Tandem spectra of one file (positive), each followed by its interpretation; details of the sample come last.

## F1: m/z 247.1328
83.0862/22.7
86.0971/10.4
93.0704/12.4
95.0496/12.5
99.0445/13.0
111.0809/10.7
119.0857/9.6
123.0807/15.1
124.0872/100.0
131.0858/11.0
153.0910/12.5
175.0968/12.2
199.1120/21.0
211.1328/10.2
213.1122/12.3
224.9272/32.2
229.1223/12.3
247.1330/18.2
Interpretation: Precursor loses H2O to 229.1223. Fragments with one fitting formula: 131.0858 C10H11+, 124.0872 C6H10N3+, 123.0807 C8H11O+, 119.0857 C9H11+, 111.0809 C7H11O+, 99.0445 C5H7O2+, 95.0496 C6H7O+, 93.0704 C7H9+, 86.0971 C5H12N+, 83.0862 C6H11+. No formula scored well. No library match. Retention time: 2.5 min.

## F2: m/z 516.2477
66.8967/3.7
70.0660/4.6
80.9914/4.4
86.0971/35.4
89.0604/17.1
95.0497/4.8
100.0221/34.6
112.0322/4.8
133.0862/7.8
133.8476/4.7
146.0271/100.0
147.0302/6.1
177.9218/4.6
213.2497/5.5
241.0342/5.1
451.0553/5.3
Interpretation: Fragments with one fitting formula: 133.0862 C6H13O3+, 89.0604 C4H9O2+, 86.0971 C5H12N+. Often a marker: 89.0604 (polyethylene glycol unit), 86.0971 (leucine or isoleucine immonium); isomers are possible. No formula scored well. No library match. Retention time: 2.5 min.

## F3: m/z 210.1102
71.0499/11.4 [C4H7O+ loss of C5H10NNaO2]
83.0498/10.1 [C5H7O+ loss of C4H10NNaO2]
93.0704/21.3 [C7H9+ loss of C2H8NNaO3]
99.0445/49.7 [C5H7O2+ loss of C4H10NNaO]
99.0809/24.2 [C6H11O+ loss of C3H6NNaO2]
107.0859/11.2 [C8H11+ loss of CH6NNaO3]
109.0651/27.4 [C7H9O+ loss of C2H8NNaO2]
109.1015/31.4 [C8H13+ loss of CH4NNaO3]
123.0806/12.5 [C8H11O+ loss of CH6NNaO2]
133.1013/25.4
135.0805/17.7 [C9H11O+ loss of H6NNaO2]
149.0598/13.0
151.1117/19.7
153.0911/100.0 [C9H13O2+ loss of H4NNaO]
187.9172/9.8
193.1225/18.3
194.1153/26.6
210.1104/21.8 [C9H17NNaO3+ (precursor)]
Interpretation: Ion formula probably C9H17NNaO3+. This ion alone may not settle the call. Confidence 0.77. Retention time: 2.5 min.

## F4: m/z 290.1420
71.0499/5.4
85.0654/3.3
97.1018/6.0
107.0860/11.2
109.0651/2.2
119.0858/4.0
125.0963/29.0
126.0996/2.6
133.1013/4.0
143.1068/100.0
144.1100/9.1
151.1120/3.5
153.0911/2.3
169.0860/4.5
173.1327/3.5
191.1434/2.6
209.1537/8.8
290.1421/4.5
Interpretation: Candidate ion formulas, none certain: C13H24NO4S+, score 0.80. Top candidate: [M+H]+ of C13H23NO4S. If C13H24NO4S+: peaks explained: 209.1537 C13H21O2+, 169.0860 C9H13O3+, 143.1068 C8H15O2+, 133.1013 C10H13+, 125.0963 C8H13O+, 107.0860 C8H11+, 97.1018 C7H13+, 71.0499 C4H7O+. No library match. Retention time: 2.5 min.

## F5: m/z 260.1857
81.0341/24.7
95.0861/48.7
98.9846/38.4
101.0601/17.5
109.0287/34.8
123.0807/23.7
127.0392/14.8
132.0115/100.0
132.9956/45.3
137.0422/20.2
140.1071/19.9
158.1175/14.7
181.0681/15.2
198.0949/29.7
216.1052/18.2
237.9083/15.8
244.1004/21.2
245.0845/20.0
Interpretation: Ion formula probably C13H26NO4+. Some main peaks are unassigned, so the spectrum may be mixed. Retention time: 2.4 min.

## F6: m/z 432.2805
73.0655/1.1
85.0290/3.6
87.0446/5.3 [C4H7O2+]
89.0603/100.0 [C4H9O2+ (piece *CCOCCO)]
90.0636/4.8
97.0289/1.7
107.0707/1.4
115.0393/1.0
127.0392/1.9
131.0704/1.6
133.0861/59.0 [C6H13O3+ (piece *CCOCCOCCO)]
134.0894/4.0
145.0497/2.3
177.1122/14.4 [C8H17O4+ (piece *CCOCCOCCOCCO)]
221.1385/1.5
371.2273/1.4
415.2534/8.4
416.2578/2.0
Interpretation: Likely Nonaethylene glycol, OCCOCCOCCOCCOCCOCCOCCOCCOCCO (C18H38O10, [M+NH4]+). Likely class: Organooxygen compounds. Confidence 0.87. Retention time: 2.5 min.
Structure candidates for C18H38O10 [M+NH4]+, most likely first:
Nonaethylene glycol, OCCOCCOCCOCCOCCOCCOCCOCCOCCO (87%)
none of these (13%)

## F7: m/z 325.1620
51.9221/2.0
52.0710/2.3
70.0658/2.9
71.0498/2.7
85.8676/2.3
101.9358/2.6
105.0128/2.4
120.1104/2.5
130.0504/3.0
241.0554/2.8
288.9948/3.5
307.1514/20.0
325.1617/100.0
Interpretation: Precursor loses H2O to 307.1514. Fragments with one fitting formula: 130.0504 C5H8NO3+, 71.0498 C4H7O+, 70.0658 C4H8N+. No formula scored well. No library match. Retention time: 2.4 min.

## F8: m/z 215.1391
56.0503/13.9 [C3H6N+ loss of C7H13NO3]
67.0550/7.2 [C5H7+ loss of C5H12N2O3]
69.0706/6.5 [C5H9+ loss of C5H10N2O3]
95.0860/4.2 [C7H11+ loss of C3H8N2O3]
109.1016/23.7 [C8H13+ loss of C2H6N2O3]
110.1049/2.4
111.1172/2.3
119.0858/4.6 [C9H11+ loss of CH8N2O3]
136.1121/3.1
137.0962/21.6 [C9H13O+ loss of CH6N2O2]
154.1227/100.0 [C9H16NO+ loss of CH3NO2]
155.1068/4.1 [C9H15O2+ loss of CH4N2O]
155.1260/10.8
172.1332/42.5 [C9H18NO2+ loss of HNCO]
173.1174/3.6
173.1367/4.7
197.1284/2.7
198.1490/2.5
Interpretation: Likely Dethiobiotin, CC1NC(=O)NC1CCCCCC(=O)O (C10H18N2O3, [M+H]+). Confidence 0.78. Retention time: 2.5 min.
Structure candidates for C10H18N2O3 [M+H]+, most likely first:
Dethiobiotin, CC1NC(=O)NC1CCCCCC(=O)O (78%)
none of these (22%)

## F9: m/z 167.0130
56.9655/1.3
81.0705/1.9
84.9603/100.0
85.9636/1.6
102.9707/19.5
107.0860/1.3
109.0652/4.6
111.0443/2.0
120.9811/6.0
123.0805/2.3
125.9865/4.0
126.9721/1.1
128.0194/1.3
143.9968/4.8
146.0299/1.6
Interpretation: Reads as inorganic or metal-containing ion. Confidence 0.80. Retention time: 2.5 min.

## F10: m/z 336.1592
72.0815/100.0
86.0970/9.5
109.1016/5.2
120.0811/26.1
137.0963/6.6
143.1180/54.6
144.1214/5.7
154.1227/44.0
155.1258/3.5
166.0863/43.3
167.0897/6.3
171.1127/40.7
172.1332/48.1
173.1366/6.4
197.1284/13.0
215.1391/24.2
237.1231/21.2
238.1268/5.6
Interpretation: Fragments with one fitting formula: 143.1180 C7H15N2O+, 137.0963 C9H13O+, 120.0811 C8H10N+, 109.1016 C8H13+, 86.0970 C5H12N+, 72.0815 C4H10N+. Often a marker: 120.0811 (phenylalanine immonium); isomers are possible. No formula scored well. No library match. Retention time: 2.5 min.

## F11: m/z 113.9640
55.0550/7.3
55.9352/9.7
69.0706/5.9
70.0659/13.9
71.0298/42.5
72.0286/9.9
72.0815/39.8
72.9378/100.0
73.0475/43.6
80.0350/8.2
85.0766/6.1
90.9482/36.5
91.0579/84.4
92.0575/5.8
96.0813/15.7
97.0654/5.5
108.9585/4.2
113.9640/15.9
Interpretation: Reads as iron adduct ion (FeC2H4NO+). This scan alone may not settle the call. Confidence 0.95. Retention time: 2.6 min.

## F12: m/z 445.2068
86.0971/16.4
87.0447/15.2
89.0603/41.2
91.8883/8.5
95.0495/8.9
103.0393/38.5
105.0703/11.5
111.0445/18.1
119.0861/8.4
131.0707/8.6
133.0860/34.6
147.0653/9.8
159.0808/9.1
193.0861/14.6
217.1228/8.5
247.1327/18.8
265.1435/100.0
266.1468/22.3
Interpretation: Precursor loses C6H12O6 to 265.1435. Fragments with one fitting formula: 133.0860 C6H13O3+, 131.0707 C6H11O3+, 119.0861 C9H11+, 111.0445 C6H7O2+, 105.0703 C8H9+, 103.0393 C4H7O3+, 95.0495 C6H7O+, 89.0603 C4H9O2+, 87.0447 C4H7O2+, 86.0971 C5H12N+. Often a marker: 133.0860 (polyethylene glycol unit), 89.0603 (polyethylene glycol unit), 86.0971 (leucine or isoleucine immonium); isomers are possible. No formula scored well. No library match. Retention time: 2.5 min.

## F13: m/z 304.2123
84.0450/16.6 [C4H6NO+]
88.0399/21.3 [C3H6NO2+]
90.9772/19.7
101.0602/37.5 [C5H9O2+]
102.0554/19.7 [C4H8NO2+]
109.1015/30.6 [C8H13+ loss of C7H17NO5]
111.0809/17.5 [C7H11O+ loss of C8H19NO4]
127.1119/39.1 [C8H15O+ loss of C7H15NO4]
130.0499/44.4 [C5H8NO3+ loss of C10H22O2]
143.1068/25.1 [C8H15O2+ loss of C7H15NO3]
148.0605/60.9 [C5H10NO4+ loss of C10H20O]
149.0962/32.5 [C10H13O+ loss of C5H17NO4]
207.1380/100.0 [C13H19O2+ loss of C2H11NO3]
208.8832/20.8
225.1485/58.9 [C13H21O3+ loss of C2H9NO2]
226.8936/18.0
243.1593/38.0 [C13H23O4+ loss of C2H7NO]
253.8806/40.1
Interpretation: Ion formula probably C15H30NO5+. Confidence 0.52. Retention time: 2.4 min.

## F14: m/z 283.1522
86.0970/4.8
99.0445/11.7 [C5H7O2+ loss of C8H17NaO3]
99.0810/3.5 [C6H11O+ loss of C7H13NaO4]
109.0653/3.9 [C7H9O+ loss of C6H15NaO4]
121.1019/5.0 [C9H13+ loss of C4H11NaO5]
123.0806/5.0 [C8H11O+ loss of C5H13NaO4]
149.0961/3.9 [C10H13O+ loss of C3H11NaO4]
164.9201/3.8
180.0997/3.6
206.1152/55.0
207.1014/4.2
209.1175/4.3 [C12H17O3+ loss of CH7NaO2]
225.1089/3.7
247.1324/6.5
249.1490/4.3
265.1421/24.9 [C13H22NaO4+ loss of H2O]
266.1461/5.2
283.1517/100.0 [C13H24NaO5+ (precursor)]
Interpretation: Ion C13H24NaO5+, likely [M+Na]+ of C13H24O5; structure open. This scan alone may not settle the call. Confidence 0.76. Retention time: 2.3 min.

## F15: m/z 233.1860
67.0549/7.8 [C5H7+ loss of C6H18N2O3]
97.1018/8.5 [C7H13+ loss of C4H12N2O3]
109.1015/14.3 [C8H13+ loss of C3H12N2O3]
113.9640/16.7
125.0964/12.6 [C8H13O+ loss of C3H12N2O2]
143.1067/7.9 [C8H15O2+ loss of C3H10N2O]
153.0915/21.6
155.1065/11.3 [C9H15O2+ loss of C2H10N2O]
170.1175/100.0 [C9H16NO2+ loss of C2H9NO]
170.9141/8.4
171.1206/8.7
172.1332/27.4 [C9H18NO2+ loss of C2H7NO]
188.1283/8.2 [C9H18NO3+ loss of C2H7N]
188.9250/7.9
193.9302/49.3
196.1333/9.2
199.0966/10.3
211.9406/28.1
Interpretation: Ion formula probably C11H25N2O3+. This ion alone may not settle the call. Confidence 0.86. Retention time: 2.5 min.

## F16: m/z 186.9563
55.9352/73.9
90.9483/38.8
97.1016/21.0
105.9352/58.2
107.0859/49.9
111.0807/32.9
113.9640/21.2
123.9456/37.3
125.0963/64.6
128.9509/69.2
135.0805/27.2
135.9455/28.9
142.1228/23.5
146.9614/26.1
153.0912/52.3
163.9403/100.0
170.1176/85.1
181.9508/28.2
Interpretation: Reads as inorganic or metal-containing ion. Confidence 0.80. Retention time: 2.4 min.

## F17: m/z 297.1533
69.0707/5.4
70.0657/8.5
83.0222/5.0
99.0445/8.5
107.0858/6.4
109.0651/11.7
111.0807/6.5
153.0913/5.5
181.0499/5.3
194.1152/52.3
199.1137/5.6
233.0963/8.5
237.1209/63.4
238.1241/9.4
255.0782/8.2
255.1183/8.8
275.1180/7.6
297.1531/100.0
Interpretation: Fragments with one fitting formula: 111.0807 C7H11O+, 109.0651 C7H9O+, 107.0858 C8H11+, 99.0445 C5H7O2+, 70.0657 C4H8N+. No formula scored well. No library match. Retention time: 2.6 min.

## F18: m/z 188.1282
55.0551/8.8 [C4H7+ loss of C5H11NO3]
67.0550/7.0 [C5H7+ loss of C4H11NO3]
79.0549/10.3 [C6H7+ loss of C3H11NO3]
83.0861/15.4 [C6H11+ loss of C3H7NO3]
93.0704/7.4 [C7H9+ loss of C2H9NO3]
97.1017/28.4 [C7H13+ loss of C2H5NO3]
107.0859/39.5 [C8H11+ loss of CH7NO3]
111.0808/11.5 [C7H11O+ loss of C2H7NO2]
124.1123/13.7 [C8H14N+ loss of CH2O2 + H2O]
125.0963/50.8 [C8H13O+ loss of CH5NO2]
126.0994/4.9
135.0806/28.8 [C9H11O+ loss of 2 H2O + NH3]
142.1228/23.4 [C8H16NO+ loss of CH2O2]
152.1071/16.6 [C9H14NO+ loss of 2 H2O]
153.0911/29.3 [C9H13O2+ loss of H2O + NH3]
170.1176/100.0 [C9H16NO2+ loss of H2O]
171.1016/6.4 [C9H15O3+ loss of NH3]
171.1210/12.1
Interpretation: Tentatively 9-amino-9-oxononanoic acid, NC(=O)CCCCCCCC(=O)O (C9H17NO3, [M+H]+). Confidence 0.52. Retention time: 2.5 min.
Structure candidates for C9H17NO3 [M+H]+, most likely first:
9-amino-9-oxononanoic acid, NC(=O)CCCCCCCC(=O)O (52%)
8-amino-7-oxononanoic acid, CC(N)C(=O)CCCCCC(=O)O (7%)
8-amino-2-methyl-8-oxooctanoic acid, CC(CCCCCC(N)=O)C(=O)O (5%)
none of these (36%)

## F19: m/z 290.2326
71.0499/8.2 [C4H7O+]
85.0655/5.6 [C5H9O+]
95.0497/3.0
97.1017/7.0 [C7H13+ loss of C8H19NO4]
99.0444/5.5 [C5H7O2+ loss of C10H25NO2]
107.0859/12.6 [C8H11+ loss of C7H21NO4]
109.0652/3.6
111.0808/3.0
120.0812/5.4
124.1123/4.7
125.0963/29.7 [C8H13O+ loss of C7H19NO3]
127.0754/3.2
143.1068/100.0 [C8H15O2+ loss of C7H17NO2]
144.1098/10.7
167.1069/3.1
169.0858/6.0
209.1174/3.6
209.1536/4.2 [C13H21O2+ loss of C2H11NO2]
Interpretation: Ion C15H32NO4+, likely [M+NH4]+ of C15H28O4; structure open. Confidence 0.83. Retention time: 2.5 min.
Structure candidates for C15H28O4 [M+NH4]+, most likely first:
5-hydroxyepicyclonerodiol oxide, CC1C(C2(C)CCC(C(C)(C)O)O2)C(O)CC1(C)O (7%)
Neroplofurol, C=CC(C)(O)CCC(O)C1(C)CCC(C(C)(C)O)O1 (3%)
none of these (90%)

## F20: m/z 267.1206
81.0704/9.5 [C6H9+ loss of C6H11NaO5]
85.0653/8.5 [C5H9O+ loss of C7H11NaO4]
95.0498/6.1 [C6H7O+ loss of C6H13NaO4]
99.0447/13.0 [C5H7O2+ loss of C7H13NaO3]
101.0603/7.9 [C5H9O2+ loss of C7H11NaO3]
109.0653/7.0 [C7H9O+ loss of C5H11NaO4]
109.1016/6.8 [C8H13+ loss of C4H7NaO5]
111.0809/12.1 [C7H11O+ loss of C5H9NaO4]
123.0806/9.0 [C8H11O+ loss of C4H9NaO4]
128.8754/6.2
145.1016/8.4 [C11H13+ loss of CH7NaO5]
149.0960/13.1 [C10H13O+ loss of C2H7NaO4]
167.1066/12.2 [C10H15O2+ loss of C2H5NaO3]
189.1276/7.0
209.1175/26.5 [C12H17O3+ loss of H3NaO2]
231.1381/7.1
249.1486/12.5
267.1203/100.0 [C12H20NaO5+ (precursor)]
Interpretation: Ion C12H20NaO5+, likely [M+Na]+ of C12H20O5; structure open. This scan alone may not settle the call. Confidence 0.70. Retention time: 2.3 min.

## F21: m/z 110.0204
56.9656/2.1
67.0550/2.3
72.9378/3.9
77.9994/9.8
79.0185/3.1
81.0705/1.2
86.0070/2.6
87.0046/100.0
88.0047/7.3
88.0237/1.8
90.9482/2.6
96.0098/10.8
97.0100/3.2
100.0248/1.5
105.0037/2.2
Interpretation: Reads as magnesium adduct ion (MgC2H4N3O+). This scan alone may not settle the call. Confidence 0.89. Retention time: 2.3 min.

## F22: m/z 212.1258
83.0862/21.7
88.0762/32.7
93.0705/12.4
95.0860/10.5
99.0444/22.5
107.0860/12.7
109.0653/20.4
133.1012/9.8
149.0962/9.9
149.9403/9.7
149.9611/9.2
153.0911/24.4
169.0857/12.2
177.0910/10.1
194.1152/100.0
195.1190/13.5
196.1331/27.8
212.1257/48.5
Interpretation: Precursor loses H2O to 194.1152. Fragments with one fitting formula: 88.0762 C4H10NO+, 83.0862 C6H11+. Candidate ion formulas, none certain: C9H19NNaO3+, score 0.36. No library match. Retention time: 2.5 min.

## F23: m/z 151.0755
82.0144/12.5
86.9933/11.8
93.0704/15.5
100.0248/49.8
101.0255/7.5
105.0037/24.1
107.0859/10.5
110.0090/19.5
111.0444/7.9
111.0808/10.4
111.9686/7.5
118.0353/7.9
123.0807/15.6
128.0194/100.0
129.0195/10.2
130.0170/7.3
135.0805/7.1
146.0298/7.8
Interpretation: Ion formula probably C9H11O2+. Some main peaks are unassigned, so the spectrum may be mixed. Retention time: 2.4 min.

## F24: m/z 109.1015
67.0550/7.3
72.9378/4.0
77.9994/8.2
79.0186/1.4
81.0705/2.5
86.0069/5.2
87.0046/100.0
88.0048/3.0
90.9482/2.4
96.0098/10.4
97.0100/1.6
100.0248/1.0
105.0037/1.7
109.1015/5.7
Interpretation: The ion is C8H13+. This scan alone may not settle the call. Some main peaks are unassigned, so the spectrum may be mixed. Retention time: 2.5 min.

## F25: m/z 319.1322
95.0861/24.7 [C7H11+]
99.0444/10.7 [C5H7O2+]
109.0652/14.0 [C7H9O+]
111.0808/100.0 [C7H11O+]
121.1014/13.3 [C9H13+ loss of C4H10N2O5S]
123.0806/24.3 [C8H11O+ loss of C5H12N2O4S]
125.0962/39.7 [C8H13O+ loss of C5H10N2O4S]
141.0910/14.4 [C8H13O2+ loss of C5H10N2O3S]
155.0526/36.9 [C8H11OS+ loss of C5H12N2O4]
181.0682/12.3 [C10H13OS+ loss of C3H10N2O4]
198.0947/35.9 [C10H16NOS+ loss of C3H7NO4]
216.1055/19.9 [C10H18NO2S+ loss of C3H5NO3]
216.1230/16.7 [C10H18NO4+ loss of C3H5NOS]
221.1533/19.4
239.1644/47.0
257.1747/14.5
284.0953/11.8 [C13H18NO4S+ loss of H2O + NH3]
319.1322/57.5 [C13H23N2O5S+ (precursor)]
Interpretation: Ion formula probably C13H23N2O5S+. Confidence 0.61. Retention time: 2.6 min.
Structure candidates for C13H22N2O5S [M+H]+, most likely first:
O=C(O)CCCCCCC1NC(C(=O)NCC(=O)O)CS1 (in silico) (12%)
none of these (88%)

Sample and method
Organism: Homo sapiens
Mass spectrometer: Q Exactive
Study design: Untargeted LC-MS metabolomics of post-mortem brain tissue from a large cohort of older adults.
Sample metadata: material: brain tissue
Dataset: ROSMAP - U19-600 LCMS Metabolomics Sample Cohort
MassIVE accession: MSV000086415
